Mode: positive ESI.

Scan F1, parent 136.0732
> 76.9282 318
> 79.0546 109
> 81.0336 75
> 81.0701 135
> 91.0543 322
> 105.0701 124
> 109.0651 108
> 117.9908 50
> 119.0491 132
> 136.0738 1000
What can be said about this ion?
Composition C6H11NNaO+; not identified further. Another ion of the same compound would help confirm this. RT = 57 s

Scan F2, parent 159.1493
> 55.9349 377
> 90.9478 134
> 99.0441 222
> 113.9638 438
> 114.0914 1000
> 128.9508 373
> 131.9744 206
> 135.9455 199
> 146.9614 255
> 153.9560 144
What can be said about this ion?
Reads as inorganic or metal-containing ion. RT = 56 s

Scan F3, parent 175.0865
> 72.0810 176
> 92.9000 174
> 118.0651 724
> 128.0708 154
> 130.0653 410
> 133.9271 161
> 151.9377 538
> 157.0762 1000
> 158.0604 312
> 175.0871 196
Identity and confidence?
Likely formula C10H10N2O ([M+H]+, ion C10H11N2O+). This scan alone may not settle the call. RT = 56 s.
Peak formulas, by exact mass: 118.0651 = C8H8N+; 130.0653 = C9H8N+; 157.0762 = C10H9N2+; 158.0604 = C10H8NO+; 175.0871 = C10H11N2O+ (precursor)

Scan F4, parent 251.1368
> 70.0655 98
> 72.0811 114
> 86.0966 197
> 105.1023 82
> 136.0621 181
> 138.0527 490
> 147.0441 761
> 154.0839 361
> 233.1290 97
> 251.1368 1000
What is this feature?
Likely formula C11H20N2O3 ([M+Na]+, ion C11H20N2NaO3+). Class: Carboxylic acids and derivatives. This scan alone may not settle the call. RT = 60 s.
Peak formulas, by exact mass: 70.0655 = C4H8N+; 72.0811 = C4H10N+; 86.0966 = C5H12N+; 105.1023 = C4H13N2O+; 138.0527 = C5H9NNaO2+; 154.0839 = C6H13NNaO2+; 251.1368 = C11H20N2NaO3+ (precursor)
Ranked candidates for C11H20N2O3 [M+Na]+: Leucylproline, CC(C)CC(N)C(=O)N1CCCC1C(=O)O (0.12); Pro-ile, CCC(C)C(NC(=O)C1CCCN1)C(=O)O (0.04); H-Ile-Pro-OH, CCC(C)C(N)C(=O)N1CCCC1C(=O)O (0.04); something else (0.80)

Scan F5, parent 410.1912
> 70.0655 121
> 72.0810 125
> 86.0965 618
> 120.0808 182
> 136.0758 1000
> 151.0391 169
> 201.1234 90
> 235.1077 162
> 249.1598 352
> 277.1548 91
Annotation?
Likely formula C19H27N3O7 ([M+H]+, ion C19H28N3O7+). Class: Polypeptides. RT = 57 s.
Peak formulas, by exact mass: 70.0655 = C4H8N+; 72.0810 = C4H10N+; 86.0965 = C5H12N+; 120.0808 = C8H10N+; 136.0758 = C8H10NO+; 151.0391 = C8H7O3+; 201.1234 = C9H17N2O3+; 235.1077 = C12H15N2O3+; 249.1598 = C14H21N2O2+; 277.1548 = C15H21N2O3+
Ranked candidates for C19H27N3O7 [M+H]+: Leu-Tyr-Asp, CC(C)CC(N)C(=O)NC(Cc1ccc(O)cc1)C(=O)NC(CC(=O)O)C(=O)O (0.25); Ile-Tyr-Asp, CCC(C)C(N)C(=O)NC(Cc1ccc(O)cc1)C(=O)NC(CC(=O)O)C(=O)O (0.06); something else (0.69)

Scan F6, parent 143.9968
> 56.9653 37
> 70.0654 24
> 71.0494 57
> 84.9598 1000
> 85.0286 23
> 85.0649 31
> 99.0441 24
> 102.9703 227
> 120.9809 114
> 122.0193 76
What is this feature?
Reads as inorganic or metal-containing ion. RT = 60 s

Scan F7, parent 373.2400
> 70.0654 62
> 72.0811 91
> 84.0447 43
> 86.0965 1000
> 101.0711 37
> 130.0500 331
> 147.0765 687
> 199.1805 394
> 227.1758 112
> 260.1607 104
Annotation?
Small ions: 147.0765 C5H11N2O3+, 130.0500 C5H8NO3+, 86.0965 C5H12N+, 72.0811 C4H10N+, 70.0654 C4H8N+. RT = 60 s

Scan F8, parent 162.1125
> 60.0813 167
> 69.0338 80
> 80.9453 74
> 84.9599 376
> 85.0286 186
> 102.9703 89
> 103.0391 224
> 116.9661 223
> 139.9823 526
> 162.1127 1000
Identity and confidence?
Composition C7H16NO3+; not identified further. RT = 61 s

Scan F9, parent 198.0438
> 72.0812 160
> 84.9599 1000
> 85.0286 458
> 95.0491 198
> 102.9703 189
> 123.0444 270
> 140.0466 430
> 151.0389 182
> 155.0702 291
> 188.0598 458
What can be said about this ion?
Likely calcium adduct ion: CaC7H12NO3+. RT = 64 s

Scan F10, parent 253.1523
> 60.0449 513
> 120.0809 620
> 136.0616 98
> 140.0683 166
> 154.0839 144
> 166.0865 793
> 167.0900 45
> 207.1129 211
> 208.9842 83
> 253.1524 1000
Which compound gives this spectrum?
Likely formula C11H22N2O3 ([M+Na]+, ion C11H22N2NaO3+). Class: Carboxylic acids and derivatives. RT = 55 s.
Peak formulas, by exact mass: 60.0449 = C2H6NO+; 120.0809 = C8H10N+; 140.0683 = C5H11NNaO2+; 154.0839 = C6H13NNaO2+; 166.0865 = C9H12NO2+; 253.1524 = C11H22N2NaO3+ (precursor)

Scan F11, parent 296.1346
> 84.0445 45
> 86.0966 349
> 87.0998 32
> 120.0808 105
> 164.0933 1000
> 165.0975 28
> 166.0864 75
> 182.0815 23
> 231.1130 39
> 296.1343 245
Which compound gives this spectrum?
Tentatively n6-ethyladenosine, CCNc1ncnc2c1ncn2C1OC(CO)C(O)C1O or a related isomer (C12H17N5O4, [M+H]+). Class: Purine nucleosides. RT = 58 s.
Peak formulas, by exact mass: 84.0445 = C4H6NO+; 86.0966 = C5H12N+; 120.0808 = C8H10N+; 164.0933 = C7H10N5+; 166.0864 = C9H12NO2+; 296.1343 = C12H18N5O4+ (precursor)
Ranked candidates for C12H17N5O4 [M+H]+: N6,N6-Dimethyladenosine, CN(C)c1ncnc2c1ncn2C1OC(CO)C(O)C1O (0.21); n6-ethyladenosine, CCNc1ncnc2c1ncn2C1OC(CO)C(O)C1O (0.04); something else (0.75)

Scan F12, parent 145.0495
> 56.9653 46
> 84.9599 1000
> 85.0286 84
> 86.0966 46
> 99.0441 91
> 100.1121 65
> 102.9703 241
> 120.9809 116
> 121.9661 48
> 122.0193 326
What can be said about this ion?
Tentative composition C6H9O4+. Some main peaks are unassigned, so the spectrum may be mixed. RT = 62 s

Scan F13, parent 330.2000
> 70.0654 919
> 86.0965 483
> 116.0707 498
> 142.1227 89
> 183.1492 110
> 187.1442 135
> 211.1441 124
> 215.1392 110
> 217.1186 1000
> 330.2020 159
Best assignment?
Likely formula C15H27N3O5 ([M+H]+, ion C15H28N3O5+). RT = 56 s.
Peak formulas, by exact mass: 70.0654 = C4H8N+; 86.0965 = C5H12N+; 116.0707 = C5H10NO2+; 142.1227 = C8H16NO+; 183.1492 = C10H19N2O+; 187.1442 = C9H19N2O2+; 211.1441 = C11H19N2O2+; 215.1392 = C10H19N2O3+; 217.1186 = C9H17N2O4+; 330.2020 = C15H28N3O5+ (precursor)
Ranked candidates for C15H27N3O5 [M+H]+: Ile-Pro-Thr, CCC(C)C(N)C(=O)N1CCCC1C(=O)NC(C(=O)O)C(C)O (0.07); Leu-Pro-Thr, CC(C)CC(N)C(=O)N1CCCC1C(=O)NC(C(=O)O)C(C)O (0.03); something else (0.90)

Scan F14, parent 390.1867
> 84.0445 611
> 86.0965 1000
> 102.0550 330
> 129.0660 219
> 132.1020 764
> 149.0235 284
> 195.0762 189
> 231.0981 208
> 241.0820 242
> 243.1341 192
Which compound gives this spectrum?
Tentatively Glu-Glu-Leu, CC(C)CC(NC(=O)C(CCC(=O)O)NC(=O)C(N)CCC(=O)O)C(=O)O or a related isomer (C16H27N3O8, [M+H]+). Class: Polypeptides. RT = 64 s.
Peak formulas, by exact mass: 84.0445 = C4H6NO+; 86.0965 = C5H12N+; 102.0550 = C4H8NO2+; 129.0660 = C5H9N2O2+; 132.1020 = C6H14NO2+; 149.0235 = C8H5O3+; 195.0762 = C9H11N2O3+; 231.0981 = C9H15N2O5+; 241.0820 = C10H13N2O5+; 243.1341 = C11H19N2O4+
Ranked candidates for C16H27N3O8 [M+H]+: Glu-Glu-Leu, CC(C)CC(NC(=O)C(CCC(=O)O)NC(=O)C(N)CCC(=O)O)C(=O)O (0.34); Glu-Glu-Ile, CCC(C)C(NC(=O)C(CCC(=O)O)NC(=O)C(N)CCC(=O)O)C(=O)O (0.10); something else (0.56)

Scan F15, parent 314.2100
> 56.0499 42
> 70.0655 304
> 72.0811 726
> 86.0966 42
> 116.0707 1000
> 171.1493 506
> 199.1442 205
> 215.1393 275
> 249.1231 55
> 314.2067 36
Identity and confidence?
Small ions: 116.0707 C5H10NO2+, 72.0811 C4H10N+, 70.0655 C4H8N+. RT = 61 s

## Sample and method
Source given for the study: environmental samples
Mass spectrometer: Q Exactive
Study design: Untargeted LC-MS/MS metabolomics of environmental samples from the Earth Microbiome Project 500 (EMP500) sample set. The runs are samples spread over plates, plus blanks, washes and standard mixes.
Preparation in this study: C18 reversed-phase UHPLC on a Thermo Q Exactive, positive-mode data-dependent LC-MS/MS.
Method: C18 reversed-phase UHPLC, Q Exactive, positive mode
Title: EMP 500 Metabolomics
